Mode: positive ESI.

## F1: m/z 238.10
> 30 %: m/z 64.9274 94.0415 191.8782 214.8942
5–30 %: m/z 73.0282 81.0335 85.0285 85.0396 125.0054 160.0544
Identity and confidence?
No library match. No formula scored well. Low-mass fragments fit 85.0396 C3H5N2O+, 81.0335 C5H5O+. It comes off at 805 s.

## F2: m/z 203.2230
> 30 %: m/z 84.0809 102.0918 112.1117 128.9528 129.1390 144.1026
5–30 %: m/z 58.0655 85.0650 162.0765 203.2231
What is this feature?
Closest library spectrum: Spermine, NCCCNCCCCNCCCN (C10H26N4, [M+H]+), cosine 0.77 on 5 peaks; too weak to name it. No formula scored well. Low-mass fragments fit 129.1390 C7H17N2+, 58.0655 C3H8N+. It comes off at 836 s.

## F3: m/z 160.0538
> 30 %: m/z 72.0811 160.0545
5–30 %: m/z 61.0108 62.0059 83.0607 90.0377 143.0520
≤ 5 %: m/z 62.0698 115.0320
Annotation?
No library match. No formula scored well. Low-mass fragments fit 83.0607 C4H7N2+, 72.0811 C4H10N+. It comes off at 793 s.

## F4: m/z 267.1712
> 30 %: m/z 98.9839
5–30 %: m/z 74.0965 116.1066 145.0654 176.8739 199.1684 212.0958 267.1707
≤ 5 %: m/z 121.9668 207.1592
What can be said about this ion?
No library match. No formula scored well. Low-mass fragments fit 116.1066 C6H14NO+, 74.0965 C4H12N+. It comes off at 926 s.

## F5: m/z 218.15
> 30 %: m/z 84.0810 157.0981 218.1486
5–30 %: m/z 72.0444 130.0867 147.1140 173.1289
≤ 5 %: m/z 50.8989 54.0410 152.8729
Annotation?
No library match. No formula scored well. Low-mass fragments fit 173.1289 C8H17N2O2+, 130.0867 C6H12NO2+, 84.0810 C5H10N+, 72.0444 C3H6NO+. Possible markers: 84.0810 (lysine or pipecolate immonium). It comes off at 997 s.

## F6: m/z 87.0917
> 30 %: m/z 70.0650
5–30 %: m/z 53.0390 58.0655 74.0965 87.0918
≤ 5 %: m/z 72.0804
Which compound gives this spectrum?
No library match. No formula scored well. Low-mass fragments fit 70.0650 C4H8N+, 58.0655 C3H8N+. Possible markers: 70.0650 (proline immonium). It comes off at 1190 s.

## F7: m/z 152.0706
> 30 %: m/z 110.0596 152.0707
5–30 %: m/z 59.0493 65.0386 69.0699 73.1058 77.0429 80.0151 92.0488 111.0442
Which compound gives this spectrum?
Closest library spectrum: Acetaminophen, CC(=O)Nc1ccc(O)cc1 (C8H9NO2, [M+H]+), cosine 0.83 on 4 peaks; too weak to name it. No formula scored well. Low-mass fragments fit 111.0442 C6H7O2+, 110.0596 C6H8NO+, 69.0699 C5H9+, 65.0386 C5H5+, 59.0493 C3H7O+. It comes off at 1354 s.

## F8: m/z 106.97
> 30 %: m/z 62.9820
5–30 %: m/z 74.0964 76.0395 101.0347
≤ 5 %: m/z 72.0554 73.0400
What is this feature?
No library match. No formula scored well. It comes off at 782 s.

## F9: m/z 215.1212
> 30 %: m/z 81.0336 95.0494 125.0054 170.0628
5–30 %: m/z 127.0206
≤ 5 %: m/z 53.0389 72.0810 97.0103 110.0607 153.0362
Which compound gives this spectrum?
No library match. No formula scored well. Low-mass fragments fit 95.0494 C6H7O+, 81.0336 C5H5O+. It comes off at 963 s.

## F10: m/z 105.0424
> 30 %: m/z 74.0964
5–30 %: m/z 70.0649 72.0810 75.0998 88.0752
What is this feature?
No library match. No formula scored well. It comes off at 1266 s.

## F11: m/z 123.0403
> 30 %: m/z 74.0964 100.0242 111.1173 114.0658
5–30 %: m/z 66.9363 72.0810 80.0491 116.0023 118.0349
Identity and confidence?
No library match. No formula scored well. It comes off at 1321 s.

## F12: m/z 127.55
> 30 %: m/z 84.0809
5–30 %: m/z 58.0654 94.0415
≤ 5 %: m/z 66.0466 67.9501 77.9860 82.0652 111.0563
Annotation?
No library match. No formula scored well. It comes off at 769 s.

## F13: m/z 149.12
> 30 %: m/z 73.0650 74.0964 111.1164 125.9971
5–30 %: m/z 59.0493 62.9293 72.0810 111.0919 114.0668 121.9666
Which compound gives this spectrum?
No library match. No formula scored well. It comes off at 1126 s.

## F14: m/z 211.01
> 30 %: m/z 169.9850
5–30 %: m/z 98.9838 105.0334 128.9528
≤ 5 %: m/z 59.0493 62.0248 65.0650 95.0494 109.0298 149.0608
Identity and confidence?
Likely inorganic or metal-containing ion. Confidence 0.80. It comes off at 767 s.

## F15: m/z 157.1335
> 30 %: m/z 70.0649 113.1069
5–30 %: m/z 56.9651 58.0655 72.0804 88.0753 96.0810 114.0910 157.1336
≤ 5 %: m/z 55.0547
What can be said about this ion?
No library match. No formula scored well. Low-mass fragments fit 114.0910 C6H12NO+, 113.1069 C6H13N2+, 96.0810 C6H10N+, 88.0753 C4H10NO+, 72.0804 C4H10N+, 70.0649 C4H8N+, 58.0655 C3H8N+. Possible markers: 70.0649 (proline immonium). It comes off at 1395 s.

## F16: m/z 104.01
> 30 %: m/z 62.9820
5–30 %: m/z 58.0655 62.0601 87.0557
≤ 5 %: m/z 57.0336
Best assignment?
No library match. No formula scored well. It comes off at 814 s.

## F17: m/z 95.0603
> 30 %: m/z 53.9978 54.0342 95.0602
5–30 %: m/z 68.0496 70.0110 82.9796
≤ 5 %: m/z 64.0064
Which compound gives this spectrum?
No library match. No formula scored well. Low-mass fragments fit 68.0496 C4H6N+, 54.0342 C3H4N+. It comes off at 1046 s.

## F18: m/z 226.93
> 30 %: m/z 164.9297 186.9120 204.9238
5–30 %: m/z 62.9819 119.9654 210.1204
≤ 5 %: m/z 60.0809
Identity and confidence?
Likely inorganic or metal-containing ion. Confidence 0.80. It comes off at 767 s.

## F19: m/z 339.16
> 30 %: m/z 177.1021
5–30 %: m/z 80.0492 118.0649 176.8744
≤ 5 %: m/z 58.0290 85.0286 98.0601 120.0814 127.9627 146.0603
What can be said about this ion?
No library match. No formula scored well. Low-mass fragments fit 118.0649 C8H8N+, 80.0492 C5H6N+. It comes off at 946 s.

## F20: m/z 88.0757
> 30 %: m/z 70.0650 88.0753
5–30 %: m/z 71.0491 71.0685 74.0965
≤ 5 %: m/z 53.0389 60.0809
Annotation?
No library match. No formula scored well. Low-mass fragments fit 71.0491 C4H7O+, 70.0650 C4H8N+. Possible markers: 70.0650 (proline immonium). It comes off at 1216 s.

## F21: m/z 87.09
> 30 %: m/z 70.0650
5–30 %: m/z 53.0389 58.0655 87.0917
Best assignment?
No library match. No formula scored well. Low-mass fragments fit 70.0650 C4H8N+. Possible markers: 70.0650 (proline immonium). It comes off at 972 s.

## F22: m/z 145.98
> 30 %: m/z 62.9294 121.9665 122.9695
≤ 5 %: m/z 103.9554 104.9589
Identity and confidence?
Likely inorganic or metal-containing ion. Confidence 0.80. It comes off at 1417 s.

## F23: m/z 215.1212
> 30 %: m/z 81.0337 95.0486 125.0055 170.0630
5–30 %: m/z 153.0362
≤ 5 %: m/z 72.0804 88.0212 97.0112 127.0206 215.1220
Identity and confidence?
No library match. No formula scored well. Low-mass fragments fit 81.0337 C5H5O+. It comes off at 1009 s.

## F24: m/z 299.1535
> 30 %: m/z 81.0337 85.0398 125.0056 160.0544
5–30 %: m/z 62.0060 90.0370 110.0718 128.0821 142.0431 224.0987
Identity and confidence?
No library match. No formula scored well. Low-mass fragments fit 128.0821 C5H10N3O+, 85.0398 C3H5N2O+, 81.0337 C5H5O+. It comes off at 792 s.

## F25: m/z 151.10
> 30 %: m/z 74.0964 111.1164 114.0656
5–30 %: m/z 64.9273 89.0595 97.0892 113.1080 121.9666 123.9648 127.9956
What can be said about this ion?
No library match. No formula scored well. Low-mass fragments fit 74.0964 C4H12N+. It comes off at 1110 s.

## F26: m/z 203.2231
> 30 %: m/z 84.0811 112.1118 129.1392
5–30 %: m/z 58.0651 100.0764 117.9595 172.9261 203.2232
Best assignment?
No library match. No formula scored well. Low-mass fragments fit 58.0651 C3H8N+. It comes off at 873 s.

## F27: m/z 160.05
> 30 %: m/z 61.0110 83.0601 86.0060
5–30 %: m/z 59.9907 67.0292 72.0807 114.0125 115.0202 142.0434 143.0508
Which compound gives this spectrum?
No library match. No formula scored well. Low-mass fragments fit 83.0601 C4H7N2+, 67.0292 C3H3N2+. It comes off at 809 s.

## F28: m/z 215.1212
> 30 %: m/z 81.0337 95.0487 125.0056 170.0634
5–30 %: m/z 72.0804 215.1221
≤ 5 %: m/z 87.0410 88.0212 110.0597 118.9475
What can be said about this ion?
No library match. No formula scored well. Low-mass fragments fit 95.0487 C6H7O+, 81.0337 C5H5O+, 72.0804 C4H10N+. It comes off at 1057 s.

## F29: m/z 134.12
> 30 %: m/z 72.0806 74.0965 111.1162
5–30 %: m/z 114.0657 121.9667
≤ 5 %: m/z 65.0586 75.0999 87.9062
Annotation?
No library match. No formula scored well. It comes off at 1186 s.

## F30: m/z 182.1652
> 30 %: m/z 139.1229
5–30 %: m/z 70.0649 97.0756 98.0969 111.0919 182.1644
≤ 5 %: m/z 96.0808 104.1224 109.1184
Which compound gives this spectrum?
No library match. No formula scored well. Low-mass fragments fit 139.1229 C8H15N2+, 111.0919 C6H11N2+, 98.0969 C6H12N+, 97.0756 C5H9N2+, 70.0649 C4H8N+. Possible markers: 70.0649 (proline immonium). It comes off at 1438 s.

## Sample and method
Species: Homo sapiens
Mass spectrometer: Q Exactive
Preparation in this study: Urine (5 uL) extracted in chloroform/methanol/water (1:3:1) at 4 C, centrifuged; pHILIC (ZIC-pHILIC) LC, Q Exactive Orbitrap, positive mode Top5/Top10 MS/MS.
Run details: smoking: ExSmoker; method: pHILIC, Q Exactive, positive mode MS/MS; material: urine; clinical group: resistant hypertension patients; extract: chloroform/methanol/water (1:3:1)
Project: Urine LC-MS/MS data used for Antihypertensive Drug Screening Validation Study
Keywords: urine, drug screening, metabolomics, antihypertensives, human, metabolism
